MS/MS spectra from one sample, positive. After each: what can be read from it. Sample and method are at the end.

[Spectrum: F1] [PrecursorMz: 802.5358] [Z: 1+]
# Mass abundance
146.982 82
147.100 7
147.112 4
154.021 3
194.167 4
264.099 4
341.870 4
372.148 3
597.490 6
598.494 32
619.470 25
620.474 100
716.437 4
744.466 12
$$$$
Composition C44H78NNaO8P+; not identified further. Elutes at 8.5 min.
Assigned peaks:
  146.982 C2H5NaO4P+
  744.466 C41H70NaO8P+•

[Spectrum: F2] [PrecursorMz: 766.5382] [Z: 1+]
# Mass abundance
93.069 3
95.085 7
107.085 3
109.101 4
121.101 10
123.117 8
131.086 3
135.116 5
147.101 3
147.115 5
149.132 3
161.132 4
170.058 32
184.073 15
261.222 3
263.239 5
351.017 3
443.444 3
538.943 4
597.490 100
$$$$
Ion C43H77NO8P+, likely [M+H]+ of C43H76NO8P; structure open. Likely class: Glycerophospholipids. Elutes at 8.5 min.
Assigned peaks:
  95.085 C7H11+
  121.101 C9H13+
  123.117 C9H15+
  135.116 C10H15+
  161.132 C12H17+
  170.058 C4H13NO4P+
  184.073 C5H15NO4P+
  597.490 C42H63NO+•
Chance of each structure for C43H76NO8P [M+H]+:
  CCC=CCC=CCC=CCC=CCCCCC(=O)OC(COC(=O)CCCCCCCCCC=CCCCCCC)COP(=O)(O)OCCN(C)C: 0.18
  none of these: 0.82

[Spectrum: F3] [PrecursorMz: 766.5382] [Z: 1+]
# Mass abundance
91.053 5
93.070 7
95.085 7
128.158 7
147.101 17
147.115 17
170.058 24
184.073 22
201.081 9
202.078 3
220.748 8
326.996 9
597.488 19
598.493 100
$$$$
Ion C43H77NO8P+, likely [M+H]+ of C43H76NO8P; structure open. Elutes at 8.5 min.
Assigned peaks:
  93.070 C7H9+
  95.085 C7H11+
  147.101 C7H15O3+
  170.058 C4H13NO4P+
  184.073 C5H15NO4P+
  597.488 C39H65O4+ (C4H12NO4P lost)
  598.493 C35H69NO4P+ (C8H8O4 lost)
Chance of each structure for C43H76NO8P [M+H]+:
  CCC=CCC=CCC=CCCCCCCCC(=O)OCC(COP(=O)(O)OCCN(C)C)OC(=O)CCCCCCCC=CCC=CCCCCC: 0.20
  none of these: 0.80

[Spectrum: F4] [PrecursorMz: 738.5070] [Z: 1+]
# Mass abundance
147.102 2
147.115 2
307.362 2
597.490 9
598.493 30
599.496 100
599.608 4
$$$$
Ion formula probably C41H73NO8P+. Elutes at 8.5 min.

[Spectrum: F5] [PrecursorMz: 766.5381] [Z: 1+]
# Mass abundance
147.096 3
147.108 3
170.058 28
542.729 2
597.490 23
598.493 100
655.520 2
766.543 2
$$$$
Ion C43H77NO8P+, likely [M+H]+ of C43H76NO8P; structure open. Likely class: Glycerophospholipids. Elutes at 8.4 min.
Assigned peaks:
  170.058 C4H13NO4P+
  597.490 C42H63NO+•
  598.493 C35H69NO4P+ (C8H8O4 lost)
  766.543 C43H77NO8P+ (precursor)
Chance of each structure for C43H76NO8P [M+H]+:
  CCC=CCC=CCC=CCCCCCCCC(=O)OCC(COP(=O)(O)OCCN(C)C)OC(=O)CCCCCCCC=CCC=CCCCCC: 0.20
  none of these: 0.80

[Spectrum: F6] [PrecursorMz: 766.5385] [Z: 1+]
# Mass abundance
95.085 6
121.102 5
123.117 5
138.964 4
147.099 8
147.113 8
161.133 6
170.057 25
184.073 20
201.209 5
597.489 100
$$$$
Ion C43H77NO8P+, likely [M+H]+ of C43H76NO8P; structure open. Elutes at 8.5 min.
Assigned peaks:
  95.085 C7H11+
  121.102 C9H13+
  123.117 C9H15+
  161.133 C12H17+
  170.057 C4H13NO4P+
  184.073 C5H15NO4P+
  597.489 C42H63NO+•
Chance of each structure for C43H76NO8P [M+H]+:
  CCC=CCC=CCC=CCC=CCCCCC(=O)OC(COC(=O)CCCCCCCCCC=CCCCCCC)COP(=O)(O)OCCN(C)C: 0.18
  none of these: 0.82

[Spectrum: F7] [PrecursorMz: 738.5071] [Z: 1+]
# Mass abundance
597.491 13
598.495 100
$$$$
Ion C41H73NO8P+, likely [M+H]+ of C41H72NO8P; structure open. Elutes at 8.5 min.
Assigned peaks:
  598.495 C35H69NO4P+ (C6H4O4 lost)

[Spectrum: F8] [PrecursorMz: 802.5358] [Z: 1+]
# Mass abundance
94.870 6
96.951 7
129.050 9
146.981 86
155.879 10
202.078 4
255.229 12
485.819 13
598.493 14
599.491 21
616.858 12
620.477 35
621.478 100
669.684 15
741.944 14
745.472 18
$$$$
Likely the lipid PC 36:5 (C44H78NO8P, [M+Na]+). Elutes at 8.4 min.
Assigned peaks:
  146.981 C2H5NaO4P+

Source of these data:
MS platform: Orbitrap ID-X
Study design: Lipidomics of the yeast Komagataella phaffii by reverse-phase LC-MS/MS and MSn on an Orbitrap ID-X. The data set serves lipid annotation using MS3 fragmentation; no experimental groups are compared.
Sample metadata: method: reverse phase, positive mode, MS/MS without DDA, Orbitrap ID-X; run type: pooled QC
Data set: Komagataella phaffii lipids RP IDX
Keywords: yeast, RP, lipids
Repository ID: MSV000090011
